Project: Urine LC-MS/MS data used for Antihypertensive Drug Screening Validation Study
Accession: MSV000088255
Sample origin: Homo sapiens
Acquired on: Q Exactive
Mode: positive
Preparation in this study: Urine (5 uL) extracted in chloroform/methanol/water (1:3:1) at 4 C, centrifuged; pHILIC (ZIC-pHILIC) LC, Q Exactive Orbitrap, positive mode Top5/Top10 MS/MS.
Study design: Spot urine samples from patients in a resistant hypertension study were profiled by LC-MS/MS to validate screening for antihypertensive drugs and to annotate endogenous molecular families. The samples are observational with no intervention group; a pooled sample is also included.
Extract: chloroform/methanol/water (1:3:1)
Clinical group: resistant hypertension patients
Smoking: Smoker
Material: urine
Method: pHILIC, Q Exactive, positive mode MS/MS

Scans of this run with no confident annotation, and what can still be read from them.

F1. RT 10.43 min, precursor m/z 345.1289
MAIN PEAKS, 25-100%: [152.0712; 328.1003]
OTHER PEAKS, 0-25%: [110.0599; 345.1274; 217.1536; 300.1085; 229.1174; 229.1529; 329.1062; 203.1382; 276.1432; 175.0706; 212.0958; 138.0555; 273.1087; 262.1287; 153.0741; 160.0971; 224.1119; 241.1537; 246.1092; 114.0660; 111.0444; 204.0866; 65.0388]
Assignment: Low-mass fragments fit 110.0599 C6H8NO+.

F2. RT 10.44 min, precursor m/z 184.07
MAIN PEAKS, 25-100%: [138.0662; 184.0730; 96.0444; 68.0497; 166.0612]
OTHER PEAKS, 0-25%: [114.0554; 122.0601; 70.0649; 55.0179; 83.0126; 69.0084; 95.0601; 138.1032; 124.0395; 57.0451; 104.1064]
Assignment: Low-mass fragments fit 138.0662 C6H8N3O+, 96.0444 C5H6NO+, 68.0497 C4H6N+.

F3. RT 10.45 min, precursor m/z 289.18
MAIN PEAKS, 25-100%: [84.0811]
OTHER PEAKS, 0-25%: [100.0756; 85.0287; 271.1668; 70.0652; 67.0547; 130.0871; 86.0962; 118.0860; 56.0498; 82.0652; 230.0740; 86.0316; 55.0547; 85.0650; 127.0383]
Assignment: Low-mass fragments fit 100.0756 C5H10NO+, 85.0287 C4H5O2+, 84.0811 C5H10N+.

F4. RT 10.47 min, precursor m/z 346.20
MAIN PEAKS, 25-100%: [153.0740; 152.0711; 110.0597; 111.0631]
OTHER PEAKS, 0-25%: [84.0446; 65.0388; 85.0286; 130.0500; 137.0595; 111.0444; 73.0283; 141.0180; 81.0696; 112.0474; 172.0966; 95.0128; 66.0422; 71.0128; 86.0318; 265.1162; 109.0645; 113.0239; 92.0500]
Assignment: Low-mass fragments fit 152.0711 C8H10NO2+, 110.0597 C6H8NO+, 84.0446 C4H6NO+.

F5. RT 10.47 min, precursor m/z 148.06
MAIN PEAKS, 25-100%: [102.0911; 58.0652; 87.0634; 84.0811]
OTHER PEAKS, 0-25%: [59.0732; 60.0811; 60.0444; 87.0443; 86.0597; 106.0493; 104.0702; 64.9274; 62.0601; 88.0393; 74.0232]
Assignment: Low-mass fragments fit 60.0811 C3H10N+, 60.0444 C2H6NO+, 58.0652 C3H8N+.

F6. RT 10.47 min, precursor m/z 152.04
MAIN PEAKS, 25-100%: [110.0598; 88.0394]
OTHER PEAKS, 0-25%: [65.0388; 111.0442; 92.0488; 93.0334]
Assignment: Not annotated.

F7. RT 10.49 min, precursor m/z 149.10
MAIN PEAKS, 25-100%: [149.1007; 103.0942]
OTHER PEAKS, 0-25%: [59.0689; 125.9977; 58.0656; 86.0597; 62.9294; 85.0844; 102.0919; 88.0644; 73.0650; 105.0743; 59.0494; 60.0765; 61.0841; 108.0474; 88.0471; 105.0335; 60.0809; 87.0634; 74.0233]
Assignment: Composition C6H14NO3+; not identified further. What was isolated is the M+1 isotope of that ion.

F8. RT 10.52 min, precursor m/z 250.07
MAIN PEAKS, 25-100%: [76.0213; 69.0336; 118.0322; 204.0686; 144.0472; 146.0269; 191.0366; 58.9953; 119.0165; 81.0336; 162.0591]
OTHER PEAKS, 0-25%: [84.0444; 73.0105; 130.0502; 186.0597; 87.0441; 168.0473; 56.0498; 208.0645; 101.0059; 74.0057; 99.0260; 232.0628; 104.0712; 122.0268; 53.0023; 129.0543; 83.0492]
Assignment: Low-mass fragments fit 84.0444 C4H6NO+, 81.0336 C5H5O+, 69.0336 C4H5O+.

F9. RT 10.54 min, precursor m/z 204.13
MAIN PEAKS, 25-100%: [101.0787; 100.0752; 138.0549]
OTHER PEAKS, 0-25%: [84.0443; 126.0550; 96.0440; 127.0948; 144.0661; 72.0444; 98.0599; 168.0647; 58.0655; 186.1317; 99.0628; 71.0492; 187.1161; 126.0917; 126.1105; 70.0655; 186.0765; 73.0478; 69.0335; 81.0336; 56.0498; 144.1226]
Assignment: Unassigned.

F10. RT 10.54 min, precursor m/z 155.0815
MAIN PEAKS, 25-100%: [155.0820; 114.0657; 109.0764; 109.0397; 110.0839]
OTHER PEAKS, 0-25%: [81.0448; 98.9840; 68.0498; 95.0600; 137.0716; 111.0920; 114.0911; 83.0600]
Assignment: Low-mass fragments fit 114.0657 C4H8N3O+, 109.0764 C6H9N2+, 109.0397 C5H5N2O+.

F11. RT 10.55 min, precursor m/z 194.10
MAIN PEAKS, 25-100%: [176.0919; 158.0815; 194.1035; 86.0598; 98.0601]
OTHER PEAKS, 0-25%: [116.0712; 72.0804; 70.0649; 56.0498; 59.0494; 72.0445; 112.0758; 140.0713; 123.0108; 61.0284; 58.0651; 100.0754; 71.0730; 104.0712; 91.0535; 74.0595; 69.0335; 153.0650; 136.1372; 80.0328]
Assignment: Low-mass fragments fit 72.0804 C4H10N+, 70.0649 C4H8N+, 56.0498 C3H6N+.

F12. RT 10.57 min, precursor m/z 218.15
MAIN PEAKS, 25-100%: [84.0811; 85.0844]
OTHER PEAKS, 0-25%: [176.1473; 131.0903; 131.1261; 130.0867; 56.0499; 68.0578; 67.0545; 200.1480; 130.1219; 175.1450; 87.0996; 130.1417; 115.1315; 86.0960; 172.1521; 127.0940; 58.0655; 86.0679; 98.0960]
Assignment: Low-mass fragments fit 130.0867 C6H12NO2+, 84.0811 C5H10N+, 56.0499 C3H6N+.

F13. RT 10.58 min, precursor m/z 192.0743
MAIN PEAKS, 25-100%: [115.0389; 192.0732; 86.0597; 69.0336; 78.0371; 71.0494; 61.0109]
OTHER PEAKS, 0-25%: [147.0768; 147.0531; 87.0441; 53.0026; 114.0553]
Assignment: Low-mass fragments fit 115.0389 C5H7O3+, 86.0597 C4H8NO+, 69.0336 C4H5O+.

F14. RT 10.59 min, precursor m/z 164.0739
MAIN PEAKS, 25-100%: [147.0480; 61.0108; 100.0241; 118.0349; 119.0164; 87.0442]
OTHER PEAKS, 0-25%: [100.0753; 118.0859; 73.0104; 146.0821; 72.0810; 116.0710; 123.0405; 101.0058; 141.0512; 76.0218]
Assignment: Low-mass fragments fit 118.0859 C5H12NO2+, 100.0753 C5H10NO+, 87.0442 C4H7O2+.

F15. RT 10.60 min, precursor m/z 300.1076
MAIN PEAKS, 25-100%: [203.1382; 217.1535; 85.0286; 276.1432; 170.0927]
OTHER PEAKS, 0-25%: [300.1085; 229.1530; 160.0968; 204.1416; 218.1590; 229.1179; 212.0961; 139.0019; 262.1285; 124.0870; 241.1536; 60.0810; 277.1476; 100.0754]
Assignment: Low-mass fragments fit 170.0927 C7H12N3O2+, 160.0968 C7H14NO3+, 85.0286 C4H5O2+.

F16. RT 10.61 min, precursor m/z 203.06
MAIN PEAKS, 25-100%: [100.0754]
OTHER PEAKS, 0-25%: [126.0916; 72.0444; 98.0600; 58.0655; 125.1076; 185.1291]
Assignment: Low-mass fragments fit 126.0916 C7H12NO+, 100.0754 C5H10NO+, 72.0444 C3H6NO+.

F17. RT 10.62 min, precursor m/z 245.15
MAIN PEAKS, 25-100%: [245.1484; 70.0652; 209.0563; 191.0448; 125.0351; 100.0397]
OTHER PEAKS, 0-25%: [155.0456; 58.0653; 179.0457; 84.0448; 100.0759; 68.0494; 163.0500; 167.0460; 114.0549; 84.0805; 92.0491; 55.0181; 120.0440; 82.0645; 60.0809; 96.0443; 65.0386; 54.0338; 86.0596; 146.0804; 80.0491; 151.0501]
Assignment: Low-mass fragments fit 100.0397 C4H6NO2+, 70.0652 C4H8N+, 58.0653 C3H8N+.

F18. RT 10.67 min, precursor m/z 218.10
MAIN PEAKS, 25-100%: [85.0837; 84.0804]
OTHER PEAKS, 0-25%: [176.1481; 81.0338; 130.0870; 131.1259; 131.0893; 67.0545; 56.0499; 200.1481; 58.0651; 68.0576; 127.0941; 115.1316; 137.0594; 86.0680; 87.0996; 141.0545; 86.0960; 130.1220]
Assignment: Low-mass fragments fit 84.0804 C5H10N+, 67.0545 C5H7+, 56.0499 C3H6N+.

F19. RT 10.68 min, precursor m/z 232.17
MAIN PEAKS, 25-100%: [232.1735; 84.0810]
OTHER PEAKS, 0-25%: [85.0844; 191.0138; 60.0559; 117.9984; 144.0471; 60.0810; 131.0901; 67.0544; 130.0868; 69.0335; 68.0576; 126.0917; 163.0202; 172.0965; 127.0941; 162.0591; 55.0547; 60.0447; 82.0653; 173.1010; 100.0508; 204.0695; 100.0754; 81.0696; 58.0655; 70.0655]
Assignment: Low-mass fragments fit 84.0810 C5H10N+, 67.0544 C5H7+, 60.0810 C3H10N+.
